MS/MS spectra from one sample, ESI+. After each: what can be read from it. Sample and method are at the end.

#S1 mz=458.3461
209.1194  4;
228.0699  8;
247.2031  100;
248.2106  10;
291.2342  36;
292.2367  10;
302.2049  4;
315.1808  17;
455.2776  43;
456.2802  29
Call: Likely formula C25H44O6 ([M+NH4]+, ion C25H48NO6+). Some main peaks are unassigned, so the spectrum may be mixed. It comes off at 433 s.

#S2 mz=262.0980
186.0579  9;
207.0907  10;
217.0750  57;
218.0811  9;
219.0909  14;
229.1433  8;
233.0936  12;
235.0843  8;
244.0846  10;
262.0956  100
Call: Formula candidates: C16H12N3O+ (47% of fragment height). The first would be C16H11N3O as [M+H]+. Under C16H12N3O+: assigned ions: 219.0909 C15H11N2+, 217.0750 C15H9N2+, 207.0907 C14H11N2+. It comes off at 181 s.

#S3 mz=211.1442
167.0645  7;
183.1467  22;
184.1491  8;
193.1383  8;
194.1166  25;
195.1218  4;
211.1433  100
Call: The ion is C11H19N2O2+. It comes off at 166 s.

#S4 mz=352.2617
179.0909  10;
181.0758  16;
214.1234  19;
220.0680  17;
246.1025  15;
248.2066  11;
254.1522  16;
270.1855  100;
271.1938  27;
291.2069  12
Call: Formula candidates: C24H34NO+ (33% of fragment height). It comes off at 334 s.

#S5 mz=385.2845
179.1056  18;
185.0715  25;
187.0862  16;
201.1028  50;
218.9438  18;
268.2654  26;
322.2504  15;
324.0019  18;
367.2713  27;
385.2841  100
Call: Ion formula probably C24H37N2O2+. It comes off at 362 s.

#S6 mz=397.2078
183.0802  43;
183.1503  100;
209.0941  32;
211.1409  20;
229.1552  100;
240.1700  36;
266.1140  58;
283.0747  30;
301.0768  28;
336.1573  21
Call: Ion formula probably C18H29N4O6+. It comes off at 171 s.

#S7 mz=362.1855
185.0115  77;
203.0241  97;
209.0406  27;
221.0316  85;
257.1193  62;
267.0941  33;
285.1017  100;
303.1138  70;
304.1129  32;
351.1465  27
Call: Ion formula probably C22H24N3O2+. Some main peaks are unassigned, so the spectrum may be mixed. It comes off at 293 s.

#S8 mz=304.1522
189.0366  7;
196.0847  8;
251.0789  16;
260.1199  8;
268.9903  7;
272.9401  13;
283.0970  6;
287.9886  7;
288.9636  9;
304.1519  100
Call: The ion is C15H23NNaO4+. Another ion of the same compound would help confirm this. It comes off at 226 s.

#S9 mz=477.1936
235.0793  23;
237.1210  40 C10H18N2NaO3+;
263.0617  41 C7H11N4O7+;
275.0656  15 C13H11N2O5+;
276.0976  15 C13H14N3O4+;
281.0789  19 C15H14NaO4+;
378.1295  100 C17H20N3O7+ (loss of C3H10NNaO);
379.1357  32;
379.1708  17;
477.1953  67 C20H30N4NaO8+ precursor
Call: Likely formula C20H30N4O8 ([M+Na]+, ion C20H30N4NaO8+). Another ion of the same compound would help confirm this. It comes off at 141 s.

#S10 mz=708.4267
208.1155  18;
213.1214  39 C8H15N5O2+•;
215.1404  25;
296.1942  21;
298.1852  24 C12H28NO7+;
369.2469  29;
397.2442  100;
496.3112  70 C24H42N5O6+;
511.5888  19;
629.2568  57
Call: Ion formula probably C34H58N7O9+. A better scan would help confirm this. It comes off at 193 s.
Possible structures for C34H57N7O9 [M+H]+ (probability): CC(C)C(NC(=O)C(NC(=O)C1CCCN1C(=O)C(N)C(C)O)C(C)C)C(=O)NC(C(=O)N1CCCC1C(=O)N1CCCC1C(=O)O)C(C)C: 0.23; something else: 0.77

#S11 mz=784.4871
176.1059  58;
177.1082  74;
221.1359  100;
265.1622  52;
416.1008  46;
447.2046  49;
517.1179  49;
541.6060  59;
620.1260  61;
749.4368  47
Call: Ion formula probably C34H74NO18+. A better scan would help confirm this. It comes off at 218 s.

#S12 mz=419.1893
166.0878  13;
183.1556  16;
211.1433  100 C11H19N2O2+;
212.1500  28;
239.0610  14;
287.1594  14 C13H23N2O5+;
305.1341  13 C13H20N3NaO4+•;
306.1048  85 C12H17N3NaO5+;
307.1070  19;
419.1860  19 C18H28N4NaO6+ precursor
Call: Ion formula probably C18H28N4NaO6+. Another ion of the same compound would help confirm this. It comes off at 166 s.

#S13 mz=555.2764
184.1059  38 C6H12N6O+•;
196.0633  18 C12H8N2O+•;
201.1256  24 C12H15N3+•;
212.1024  100 C9H14N3O3+;
213.0881  28 C10H9N6+;
230.1095  17;
263.1352  15 C9H19N4O5+;
301.8338  12;
327.1593  11 C20H23O4+;
328.1812  11
Call: Ion formula probably C24H39N6O9+. It comes off at 158 s.

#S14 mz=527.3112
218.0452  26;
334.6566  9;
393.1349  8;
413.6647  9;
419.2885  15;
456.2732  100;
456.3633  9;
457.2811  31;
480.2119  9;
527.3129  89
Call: Formula candidates: C30H43N2O6+ (55% of fragment height). It comes off at 419 s.

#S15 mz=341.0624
172.0437  37;
194.0268  10 C9H8NO2S+;
196.0414  18;
206.0263  100 C10H8NO2S+;
207.0279  19;
230.0594  8;
237.9997  12 C10H8NO2S2+;
240.0103  12;
306.1198  13;
341.0656  13 C14H17N2O4S2+ precursor
Call: Likely formula C14H16N2O4S2 ([M+H]+, ion C14H17N2O4S2+). It comes off at 239 s.
Possible structures for C14H16N2O4S2 [M+H]+ (probability): N-(1,1-dioxothiolan-3-yl)-2-methylquinoline-8-sulfonamide, Cc1ccc2cccc(S(=O)(=O)NC3CCS(=O)(=O)C3)c2n1: 0.12; CC1(C(=O)O)CSC(C2CSC(c3ccc(O)cc3O)=N2)N1 (in silico): 0.03; something else: 0.85

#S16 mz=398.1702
209.1377  7;
224.9438  5;
227.1183  100 C14H15N2O+;
228.1236  20;
238.2127  5;
243.0746  6;
255.1121  24 C15H15N2O2+;
256.1165  8;
308.1678  5;
322.0153  6
Call: Ion formula probably C21H24N3O5+. It comes off at 223 s.

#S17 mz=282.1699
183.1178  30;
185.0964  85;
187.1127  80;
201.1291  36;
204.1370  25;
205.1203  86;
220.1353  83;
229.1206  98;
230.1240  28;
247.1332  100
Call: The ion is C15H24NO4+. A better scan would help confirm this. It comes off at 240 s.

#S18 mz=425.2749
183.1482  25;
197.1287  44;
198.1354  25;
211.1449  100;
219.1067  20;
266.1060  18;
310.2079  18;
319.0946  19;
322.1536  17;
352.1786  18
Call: Ion formula probably C21H37N4O5+. Some main peaks are unassigned, so the spectrum may be mixed. It comes off at 190 s.

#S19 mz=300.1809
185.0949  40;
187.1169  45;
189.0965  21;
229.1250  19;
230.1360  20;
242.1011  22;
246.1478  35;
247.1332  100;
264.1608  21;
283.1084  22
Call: The ion is C15H26NO5+. Some main peaks are unassigned, so the spectrum may be mixed. It comes off at 217 s.

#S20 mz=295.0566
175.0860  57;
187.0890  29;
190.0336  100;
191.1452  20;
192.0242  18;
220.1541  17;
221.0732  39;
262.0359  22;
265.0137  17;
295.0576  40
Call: Ion formula probably C13H15N2O2S2+. It comes off at 305 s.

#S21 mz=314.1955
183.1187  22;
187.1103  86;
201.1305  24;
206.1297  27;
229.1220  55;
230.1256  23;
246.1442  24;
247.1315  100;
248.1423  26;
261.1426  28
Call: Likely formula C16H24O5 ([M+NH4]+, ion C16H28NO5+). It comes off at 249 s.

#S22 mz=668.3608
201.1248  12;
212.1040  60 C11H16O4+•;
229.1544  100 C11H21N2O3+;
230.1520  6;
310.1430  6 C19H20NO3+;
395.2128  6 C15H31N4O8+;
423.2186  11 C15H31N6O8+;
424.0829  6;
440.2475  24;
528.6564  6
Call: Likely formula C30H49N7O10 ([M+H]+, ion C30H50N7O10+). A better scan would help confirm this. It comes off at 207 s.

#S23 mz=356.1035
183.0517  8;
229.0623  10;
237.0237  7;
282.1006  32;
283.1148  7;
284.0848  22;
310.0966  100 C20H12N3O+ (loss of CH2O2);
311.1023  20;
328.1049  16;
337.2071  6
Call: [M+H]+ of C21H13N3O3; best candidate, uncertain: Pityriacitrin B, O=C(O)c1cc2c([nH]c3ccccc32)c(C(=O)c2c[nH]c3ccccc23)n1. A better scan would help confirm this. It comes off at 347 s.
Possible structures for C21H13N3O3 [M+H]+ (probability): Pityriacitrin B, O=C(O)c1cc2c([nH]c3ccccc32)c(C(=O)c2c[nH]c3ccccc23)n1: 0.63; something else: 0.37

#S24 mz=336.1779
192.1697  9;
202.1095  11;
209.1296  7;
210.0750  100 C10H12NO4+;
211.0782  26;
212.0803  7;
214.0613  7;
266.0032  7;
318.2545  7;
336.1808  32 C16H27NNaO5+ precursor
Call: Ion formula probably C16H27NNaO5+. Another ion of the same compound would help confirm this. It comes off at 248 s.

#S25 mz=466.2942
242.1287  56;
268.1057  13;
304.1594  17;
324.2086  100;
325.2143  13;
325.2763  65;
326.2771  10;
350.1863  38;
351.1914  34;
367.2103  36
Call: Ion formula probably C22H45NO7P+. A better scan would help confirm this. It comes off at 378 s.

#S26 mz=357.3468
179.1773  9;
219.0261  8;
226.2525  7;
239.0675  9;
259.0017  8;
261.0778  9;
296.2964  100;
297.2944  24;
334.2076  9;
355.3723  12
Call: The ion is C21H45N2O2+. A better scan would help confirm this. It comes off at 405 s.

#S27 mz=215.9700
166.9942  10;
167.0181  6;
179.9944  100 C8H6NS2+ (loss of HCl);
180.9930  2;
181.9910  5;
214.1561  7;
214.2502  21
Call: Likely formula C8H6ClNS2 ([M+H]+, ion C8H7ClNS2+). A better scan would help confirm this. It comes off at 345 s.
Possible structures for C8H6ClNS2 [M+H]+ (probability): 2-(chloromethylsulfanyl)-1,3-benzothiazole, ClCSc1nc2ccccc2s1: 0.25; 3-(chloromethyl)-1,3-benzothiazole-2-thione, S=c1sc2ccccc2n1CCl: 0.08; something else: 0.67

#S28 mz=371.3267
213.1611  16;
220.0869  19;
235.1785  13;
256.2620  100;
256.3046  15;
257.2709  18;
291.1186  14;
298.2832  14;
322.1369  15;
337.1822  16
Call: Ion formula probably C21H43N2O3+. Some main peaks are unassigned, so the spectrum may be mixed. It comes off at 367 s.

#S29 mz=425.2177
211.0418  13;
216.9422  14;
249.1586  100 C14H21N2O2+;
250.1659  25;
269.1236  13 C11H17N4O4+;
274.9548  14;
312.1468  14 C18H20N2O3+•;
314.9079  13;
327.1829  12 C20H25NO3+•;
330.2204  12
Call: Ion formula probably C23H29N4O4+. It comes off at 71 s.
Possible structures for C23H28N4O4 [M+H]+ (probability): COc1ccccc1N1CCN(CC(O)COc2cccc(-c3nnc(C)o3)c2)CC1: 0.11; something else: 0.89

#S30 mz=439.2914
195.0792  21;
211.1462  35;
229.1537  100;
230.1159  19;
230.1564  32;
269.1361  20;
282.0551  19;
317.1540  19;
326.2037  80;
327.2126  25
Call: Ion formula probably C22H39N4O5+. Some main peaks are unassigned, so the spectrum may be mixed. It comes off at 196 s.

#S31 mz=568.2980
197.1321  72 C15H17+;
229.1588  30 C16H21O+;
241.0797  60;
308.1584  29;
326.9008  21;
328.2196  79 C11H30N5O6+;
329.2218  28;
338.1358  100;
357.2594  29;
379.8926  23
Call: Ion formula probably C26H42N5O9+. It comes off at 202 s.

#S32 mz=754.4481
197.1268  25 C8H15N5O+•;
263.1397  15 C14H19N2O3+;
296.1979  40;
360.1921  100;
361.1937  12;
362.1938  11;
367.2755  11 C24H35N2O+;
393.2451  12 C15H33N6O6+;
395.2736  11;
711.9450  12
Call: Likely formula C39H59N7O8 ([M+H]+, ion C39H60N7O8+). A better scan would help confirm this. It comes off at 243 s.
Possible structures for C39H59N7O8 [M+H]+ (probability): CC(C)C(N)C(=O)N1CCCC1C(=O)NC(C(=O)NC(C(=O)N1CCCC1C(=O)N1CCCC1C(=O)NC(Cc1ccccc1)C(=O)O)C(C)C)C(C)C (in silico): 0.14; something else: 0.86

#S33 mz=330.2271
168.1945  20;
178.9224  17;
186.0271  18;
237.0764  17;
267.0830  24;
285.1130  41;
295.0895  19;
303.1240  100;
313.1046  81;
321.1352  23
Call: Ion formula probably C17H32NO5+. Some main peaks are unassigned, so the spectrum may be mixed. It comes off at 175 s.

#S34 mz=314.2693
186.1856  4;
210.1171  4;
218.1879  7;
253.9787  4;
254.1655  4;
254.2479  100 C16H32NO+ (loss of C2H4O2);
255.2475  43;
256.2628  6 C16H34NO+ (loss of C2H2O2);
296.1479  4;
312.3285  12
Call: Ion formula probably C18H36NO3+. It comes off at 328 s.

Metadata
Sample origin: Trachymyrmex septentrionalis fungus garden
MS platform: maXis
Sample metadata: material: fungus garden; method: C18 reversed phase, ESI, maXis Q-TOF; extract: dichloromethane/methanol
Data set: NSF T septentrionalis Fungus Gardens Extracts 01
